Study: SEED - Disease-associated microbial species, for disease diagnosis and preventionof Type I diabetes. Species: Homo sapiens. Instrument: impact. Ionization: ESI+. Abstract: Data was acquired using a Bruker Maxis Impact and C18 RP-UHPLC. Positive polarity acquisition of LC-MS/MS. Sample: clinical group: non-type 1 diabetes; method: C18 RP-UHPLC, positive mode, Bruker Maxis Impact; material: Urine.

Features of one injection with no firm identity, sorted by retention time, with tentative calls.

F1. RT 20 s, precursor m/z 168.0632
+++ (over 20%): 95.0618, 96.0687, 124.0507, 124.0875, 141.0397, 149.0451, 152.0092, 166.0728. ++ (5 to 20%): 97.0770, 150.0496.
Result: Fragments with one fitting formula: 124.0507 C5H6N3O+. No confident formula. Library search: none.

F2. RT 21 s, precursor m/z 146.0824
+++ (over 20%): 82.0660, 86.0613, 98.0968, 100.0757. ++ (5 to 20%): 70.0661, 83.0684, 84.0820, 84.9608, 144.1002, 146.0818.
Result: Precursor loses C2H4O2 to 86.0613, CH2O2 + H2O to 82.0660. Fragments with one fitting formula: 100.0757 C5H10NO+, 98.0968 C6H12N+. No confident formula. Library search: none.

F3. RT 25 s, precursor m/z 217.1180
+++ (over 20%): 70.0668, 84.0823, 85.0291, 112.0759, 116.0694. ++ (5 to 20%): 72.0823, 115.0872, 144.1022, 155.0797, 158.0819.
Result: [M+H]+ of C9H16N2O4; best candidate, uncertain: 2,5-Bis(acetylamino)pentanoic acid, CC(=O)NCCCC(NC(C)=O)C(=O)O. Likely class: Carboxylic acids and derivatives. Confidence 0.56.
Candidates for C9H16N2O4 [M+H]+, with the chance of each: 2,5-Bis(acetylamino)pentanoic acid, CC(=O)NCCCC(NC(C)=O)C(=O)O (56%); other (44%)
Assigned peaks: 85.0291 C4H5O2+; 112.0759 C6H10NO+; 115.0872 C5H11N2O+; 144.1022 C7H14NO2+; 158.0819 C7H12NO3+

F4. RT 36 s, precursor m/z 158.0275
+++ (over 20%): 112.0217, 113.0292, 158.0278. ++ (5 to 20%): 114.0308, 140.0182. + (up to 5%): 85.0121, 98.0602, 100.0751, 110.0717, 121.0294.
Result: Precursor loses CH2O2 to 112.0217. Ranked ion formulas (unconfirmed): C6H8NO2S+, score 0.62. If right, neutral C6H7NO2S, [M+H]+. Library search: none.

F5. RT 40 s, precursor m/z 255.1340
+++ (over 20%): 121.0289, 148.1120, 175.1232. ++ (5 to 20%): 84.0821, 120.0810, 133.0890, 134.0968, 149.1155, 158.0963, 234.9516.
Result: C12H19N2O4+; most likely C12H18N2O4 as [M+H]+. No structure assigned. Confidence 0.76.
Candidates for C12H18N2O4 [M+H]+, with the chance of each: pyrraline, NC(CCCCn1c(C=O)ccc1CO)C(=O)O (10%); other (90%)
Assigned peaks: 120.0810 C8H10N+; 121.0289 C7H5O2+; 133.0890 C9H11N+•; 134.0968 C9H12N+; 148.1120 C10H14N+; 158.0963 C11H12N+; 175.1232 C11H15N2+

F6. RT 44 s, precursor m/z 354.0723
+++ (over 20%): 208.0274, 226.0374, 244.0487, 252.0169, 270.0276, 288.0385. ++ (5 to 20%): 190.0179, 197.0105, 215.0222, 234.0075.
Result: No confident formula. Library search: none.

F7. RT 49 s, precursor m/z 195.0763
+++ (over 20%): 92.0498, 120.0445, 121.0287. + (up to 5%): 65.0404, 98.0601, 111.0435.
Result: [M+H]+ of C9H10N2O3; best candidate, uncertain: 4-Aminohippuric acid, Nc1ccc(C(=O)NCC(=O)O)cc1. Confidence 0.57.
Candidates for C9H10N2O3 [M+H]+, with the chance of each: 4-Aminohippuric acid, Nc1ccc(C(=O)NCC(=O)O)cc1 (57%); other (43%)
Assigned peaks: 92.0498 C6H6N+; 98.0601 C5H8NO+; 111.0435 C6H7O2+; 120.0445 C7H6NO+; 121.0287 C7H5O2+

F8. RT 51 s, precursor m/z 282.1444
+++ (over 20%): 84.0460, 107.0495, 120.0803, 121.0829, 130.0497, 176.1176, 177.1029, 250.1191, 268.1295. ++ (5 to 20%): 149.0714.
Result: C13H20N3O4+; most likely C13H19N3O4 as [M+H]+. No structure assigned. Confidence 0.72.
Assigned peaks: 107.0495 C7H7O+; 120.0803 C8H10N+; 130.0497 C5H8NO3+; 149.0714 C8H9N2O+; 176.1176 C10H14N3+; 177.1029 C10H13N2O+; 250.1191 C12H16N3O3+; 268.1295 C12H18N3O4+

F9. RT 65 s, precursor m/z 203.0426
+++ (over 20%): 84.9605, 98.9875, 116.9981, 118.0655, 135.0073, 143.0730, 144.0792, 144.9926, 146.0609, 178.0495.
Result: Likely calcium adduct ion: CaC2H12N4O3Na+. Confidence 0.57.

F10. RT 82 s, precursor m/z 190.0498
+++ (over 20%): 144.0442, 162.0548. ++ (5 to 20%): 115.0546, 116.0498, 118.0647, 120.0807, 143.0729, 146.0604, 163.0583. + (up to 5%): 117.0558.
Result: Likely Kynurenic acid, O=C(O)c1cc(=O)c2ccccc2[nH]1 (C10H7NO3, [M+H]+). Likely class: Quinolines and derivatives. Confidence 0.77.
Candidates for C10H7NO3 [M+H]+, with the chance of each: Kynurenic acid, O=C(O)c1cc(=O)c2ccccc2[nH]1 (77%); 8-hydroxy-2-quinolinecarboxylic acid, O=C(O)c1ccc2cccc(O)c2n1 (5%); other (18%)
Assigned peaks: 115.0546 C9H7+; 116.0498 C8H6N+; 118.0647 C8H8N+; 144.0442 C9H6NO+; 146.0604 C9H8NO+; 162.0548 C9H8NO2+

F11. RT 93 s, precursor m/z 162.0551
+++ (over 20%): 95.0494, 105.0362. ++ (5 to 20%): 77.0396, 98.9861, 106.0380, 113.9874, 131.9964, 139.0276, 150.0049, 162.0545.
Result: The ion is C9H8NO2+. A better scan would help confirm this. Much of the strong signal is not assigned to this ion.

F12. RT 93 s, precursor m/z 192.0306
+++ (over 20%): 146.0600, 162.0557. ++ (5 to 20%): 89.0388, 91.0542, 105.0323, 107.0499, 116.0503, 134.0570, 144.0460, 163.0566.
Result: Fragments with one fitting formula: 89.0388 C7H5+. No confident formula. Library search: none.

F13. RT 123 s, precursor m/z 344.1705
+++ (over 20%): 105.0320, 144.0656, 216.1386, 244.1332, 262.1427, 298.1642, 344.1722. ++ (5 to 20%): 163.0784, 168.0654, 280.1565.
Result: Ion formula probably C16H26NO7+. Confidence 0.78.
Assigned peaks: 144.0656 C6H10NO3+; 168.0654 C8H10NO3+; 216.1386 C14H18NO+; 244.1332 C15H18NO2+; 298.1642 C15H24NO5+; 344.1722 C16H26NO7+ precursor

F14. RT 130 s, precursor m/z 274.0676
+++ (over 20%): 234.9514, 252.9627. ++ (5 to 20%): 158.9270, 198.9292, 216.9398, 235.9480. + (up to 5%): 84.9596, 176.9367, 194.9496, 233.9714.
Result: Reads as inorganic or metal-containing ion. Confidence 0.80.

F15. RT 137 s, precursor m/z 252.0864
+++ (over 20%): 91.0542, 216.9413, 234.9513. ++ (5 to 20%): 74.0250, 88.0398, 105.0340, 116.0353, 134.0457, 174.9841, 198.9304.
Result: Fragments with one fitting formula: 91.0542 C7H7+, 88.0398 C3H6NO2+. No confident formula. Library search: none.

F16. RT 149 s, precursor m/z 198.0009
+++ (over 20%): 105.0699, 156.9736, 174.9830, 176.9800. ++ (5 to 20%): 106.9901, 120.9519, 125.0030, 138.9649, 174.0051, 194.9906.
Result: Reads as inorganic or metal-containing ion. Confidence 0.80.

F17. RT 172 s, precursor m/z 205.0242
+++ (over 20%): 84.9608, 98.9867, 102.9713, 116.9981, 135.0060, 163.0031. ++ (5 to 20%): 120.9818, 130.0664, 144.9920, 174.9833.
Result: No confident formula. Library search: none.

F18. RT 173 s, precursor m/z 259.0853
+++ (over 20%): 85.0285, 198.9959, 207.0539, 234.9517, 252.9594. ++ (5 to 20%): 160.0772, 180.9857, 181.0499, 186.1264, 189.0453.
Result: Fragments with one fitting formula: 85.0285 C4H5O2+. No confident formula. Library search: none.

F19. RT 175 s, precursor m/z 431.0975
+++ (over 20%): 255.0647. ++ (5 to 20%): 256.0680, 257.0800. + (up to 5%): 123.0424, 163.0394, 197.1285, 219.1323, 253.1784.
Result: Ion formula probably C21H19O10+. A better scan would help confirm this. Confidence 0.70.
Candidates for C21H18O10 [M+H]+, with the chance of each: daidzein-7-o-glucuronide, O=C(O)C1OC(Oc2ccc3c(=O)c(-c4ccc(O)cc4)coc3c2)C(O)C(O)C1O (11%); other (89%)
Assigned peaks: 163.0394 C9H7O3+; 255.0647 C15H11O4+

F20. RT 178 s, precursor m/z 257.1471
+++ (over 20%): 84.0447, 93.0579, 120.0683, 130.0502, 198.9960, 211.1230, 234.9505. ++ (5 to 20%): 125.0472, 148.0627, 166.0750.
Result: No confident formula. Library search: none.

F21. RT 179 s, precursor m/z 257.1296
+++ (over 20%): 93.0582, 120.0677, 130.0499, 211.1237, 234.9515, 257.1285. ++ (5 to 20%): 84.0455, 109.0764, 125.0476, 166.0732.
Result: Precursor loses CH2O2 to 211.1237. Fragments with one fitting formula: 109.0764 C6H9N2+. No confident formula. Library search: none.

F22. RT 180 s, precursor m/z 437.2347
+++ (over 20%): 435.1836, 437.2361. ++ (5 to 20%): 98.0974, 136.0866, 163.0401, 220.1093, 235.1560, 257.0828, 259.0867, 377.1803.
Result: Ion formula probably C18H38NaO10+. Another ion of the same compound would help confirm this.

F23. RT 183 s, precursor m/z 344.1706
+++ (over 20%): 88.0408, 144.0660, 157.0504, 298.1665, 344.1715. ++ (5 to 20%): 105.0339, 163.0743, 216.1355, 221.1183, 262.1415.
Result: C16H26NO7+; most likely C16H25NO7 as [M+H]+. No structure assigned. Confidence 0.85.
Assigned peaks: 105.0339 C7H5O+; 144.0660 C6H10NO3+; 157.0504 C7H9O4+; 221.1183 C13H17O3+; 344.1715 C16H26NO7+ precursor

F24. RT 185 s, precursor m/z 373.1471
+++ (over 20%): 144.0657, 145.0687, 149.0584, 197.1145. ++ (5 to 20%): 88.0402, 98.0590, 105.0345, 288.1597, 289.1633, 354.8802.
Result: Ion formula probably C15H26NaO9+. A better scan would help confirm this. Much of the strong signal is not assigned to this ion.

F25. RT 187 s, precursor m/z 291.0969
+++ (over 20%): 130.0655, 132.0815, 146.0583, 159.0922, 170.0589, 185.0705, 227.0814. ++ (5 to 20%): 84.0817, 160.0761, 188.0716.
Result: [M+H]+ of C14H14N2O5; best candidate, uncertain: Malonyltryptophan, O=C(O)CC(=O)NC(Cc1c[nH]c2ccccc12)C(=O)O. Likely class: Carboxylic acids and derivatives. Confidence 0.65.
Candidates for C14H14N2O5 [M+H]+, with the chance of each: Malonyltryptophan, O=C(O)CC(=O)NC(Cc1c[nH]c2ccccc12)C(=O)O (65%); other (35%)
Assigned peaks: 84.0817 C5H10N+; 130.0655 C9H8N+; 132.0815 C9H10N+; 159.0922 C10H11N2+; 160.0761 C10H10NO+; 185.0705 C11H9N2O+; 188.0716 C11H10NO2+; 227.0814 C13H11N2O2+

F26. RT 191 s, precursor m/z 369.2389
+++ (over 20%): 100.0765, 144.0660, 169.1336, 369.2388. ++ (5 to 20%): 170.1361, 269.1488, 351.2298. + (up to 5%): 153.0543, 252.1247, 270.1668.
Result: Ion formula probably C19H33N2O5+. Confidence 0.90.
Assigned peaks: 100.0765 C5H10NO+; 144.0660 C6H10NO3+; 153.0543 C8H9O3+; 169.1336 C9H17N2O+; 369.2388 C19H33N2O5+ precursor

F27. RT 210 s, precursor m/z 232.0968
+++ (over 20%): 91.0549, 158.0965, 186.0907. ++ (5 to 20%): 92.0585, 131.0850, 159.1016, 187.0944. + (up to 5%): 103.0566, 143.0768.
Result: C13H14NO3+; most likely C13H13NO3 as [M+H]+. No structure assigned. Confidence 0.86.
Candidates for C13H13NO3 [M+H]+, with the chance of each: O=C(O)C(Cc1ccccc1)N1CC=CC1=O (in silico) (9%); O=C(O)C1CCC(=O)N1C=Cc1ccccc1 (in silico) (4%); 1-benzyl-3-oxa-8-azabicyclo[3.2.1]octane-2,4-dione, O=C1OC(=O)C2(Cc3ccccc3)CCC1N2 (4%); other (83%)
Assigned peaks: 91.0549 C7H7+; 131.0850 C10H11+; 158.0965 C11H12N+; 186.0907 C12H12NO+

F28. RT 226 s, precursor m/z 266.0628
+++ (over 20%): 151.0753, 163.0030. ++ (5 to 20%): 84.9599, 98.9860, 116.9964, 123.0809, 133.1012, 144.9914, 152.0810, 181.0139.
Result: No confident formula. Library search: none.

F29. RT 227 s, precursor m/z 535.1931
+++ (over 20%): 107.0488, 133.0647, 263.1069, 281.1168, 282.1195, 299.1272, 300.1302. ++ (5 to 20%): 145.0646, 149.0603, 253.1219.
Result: Ranked ion formulas (unconfirmed): C25H31N2O11+, score 0.10. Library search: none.

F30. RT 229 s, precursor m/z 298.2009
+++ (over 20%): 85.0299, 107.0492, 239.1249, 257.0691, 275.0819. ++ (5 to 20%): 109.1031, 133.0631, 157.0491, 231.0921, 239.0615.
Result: The ion is C16H28NO4+. A better scan would help confirm this.
